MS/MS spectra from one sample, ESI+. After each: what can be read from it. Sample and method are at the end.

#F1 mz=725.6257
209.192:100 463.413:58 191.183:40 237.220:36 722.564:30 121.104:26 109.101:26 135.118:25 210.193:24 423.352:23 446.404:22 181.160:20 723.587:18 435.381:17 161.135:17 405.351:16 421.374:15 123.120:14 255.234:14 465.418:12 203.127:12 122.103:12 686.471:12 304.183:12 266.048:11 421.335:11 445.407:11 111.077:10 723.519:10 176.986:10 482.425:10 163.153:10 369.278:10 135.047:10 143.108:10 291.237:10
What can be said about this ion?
Small ions: 135.118 C10H15+, 109.101 C8H13+. RT = 610 s

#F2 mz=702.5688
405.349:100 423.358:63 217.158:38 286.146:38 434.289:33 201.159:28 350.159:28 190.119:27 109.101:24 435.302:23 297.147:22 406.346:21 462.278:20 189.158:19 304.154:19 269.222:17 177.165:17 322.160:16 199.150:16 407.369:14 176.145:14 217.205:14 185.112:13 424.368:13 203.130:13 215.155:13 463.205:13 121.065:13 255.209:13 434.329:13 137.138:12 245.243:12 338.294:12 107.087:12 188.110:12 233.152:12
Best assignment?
Best ion formula, uncertain: C43H76NO6+. A better scan would help confirm this. RT = 611 s

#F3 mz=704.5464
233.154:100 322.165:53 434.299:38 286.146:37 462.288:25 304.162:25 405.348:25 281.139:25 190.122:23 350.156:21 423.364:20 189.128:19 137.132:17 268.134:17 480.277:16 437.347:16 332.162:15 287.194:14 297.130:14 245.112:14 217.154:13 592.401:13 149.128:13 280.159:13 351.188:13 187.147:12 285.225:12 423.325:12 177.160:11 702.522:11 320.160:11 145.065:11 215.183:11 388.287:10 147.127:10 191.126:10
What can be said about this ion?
Best ion formula, uncertain: C42H74NO7+. A better scan would help confirm this. RT = 612 s.
Peak formulas, by exact mass: 462.288 = C26H40NO6+; 437.347 = C23H49O7+; 423.364 = C30H47O+; 388.287 = C24H38NO3+; 332.162 = C19H24O5+•; 322.165 = C17H24NO5+; 320.160 = C18H24O5+•; 286.146 = C17H20NO3+; 281.139 = C15H21O5+; 268.134 = C17H18NO2+; 233.154 = C15H21O2+; 190.122 = C12H16NO+; 189.128 = C13H17O+; 145.065 = C10H9O+; 137.132 = C10H17+

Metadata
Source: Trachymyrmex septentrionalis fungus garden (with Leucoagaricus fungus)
Mass spectrometer: maXis
Method: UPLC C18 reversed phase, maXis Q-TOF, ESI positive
Health: healthy
Latitude and longitude as deposited: 34.68 N, 78.60 W
Material: fungus garden
Setting: North Carolina (colony collection site)
Extract: dichloromethane-methanol 2:1
Study: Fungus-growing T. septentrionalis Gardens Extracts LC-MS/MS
